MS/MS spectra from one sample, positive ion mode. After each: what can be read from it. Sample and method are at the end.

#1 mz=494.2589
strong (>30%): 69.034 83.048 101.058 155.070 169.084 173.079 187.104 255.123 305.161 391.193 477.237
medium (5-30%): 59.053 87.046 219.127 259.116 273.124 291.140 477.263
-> C22H40NO11+; most likely C22H36O11 as [M+NH4]+. No structure assigned. This scan alone may not settle the call. tR 5.1 min.

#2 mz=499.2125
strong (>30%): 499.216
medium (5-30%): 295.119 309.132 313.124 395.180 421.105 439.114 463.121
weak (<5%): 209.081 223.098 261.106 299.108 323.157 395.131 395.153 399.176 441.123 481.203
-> Neutral losses: H2O to 481.203. C22H36NaO11+; most likely C22H36O11 as [M+Na]+. No structure assigned. This ion alone may not settle the call. tR 5.1 min.

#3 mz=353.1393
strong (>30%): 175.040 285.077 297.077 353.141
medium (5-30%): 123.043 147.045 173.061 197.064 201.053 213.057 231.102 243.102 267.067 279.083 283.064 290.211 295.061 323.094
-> Neutral losses: C4H8 to 297.077, C5H8 to 285.077. Assigned ions: 297.077 C17H13O5+, 285.077 C16H13O5+, 231.102 C14H15O3+, 175.040 C10H7O3+. C21H21O5+; most likely C21H20O5 as [M+H]+. No structure assigned. tR 5.1 min.
Candidates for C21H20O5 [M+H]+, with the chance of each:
- CC(C)=CCc1cc2c(cc1O)OCC1c3cc4c(cc3OC21)OCO4 (0.10)
- CC(C)=CCc1c2c(cc3c1OC1c4ccc(O)cc4OCC31)OCO2 (0.09)
- COc1ccc(-c2coc3cc(O)cc(CC=C(C)C)c3c2=O)cc1O (0.04)
- Erylatissin A, COc1c(O)cc(-c2coc3cc(O)ccc3c2=O)cc1CC=C(C)C (0.04)
- CC(C)=CCc1c(O)ccc2c1OCC1c3cc4c(cc3OC21)OCO4 (0.03)
- not listed (0.70)

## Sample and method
Source given for the study: unidentified soil organisms
Acquired on: TripleTOF 5600
This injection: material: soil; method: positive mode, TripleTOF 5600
Dataset: Nitrogen deposition soil samples
Repository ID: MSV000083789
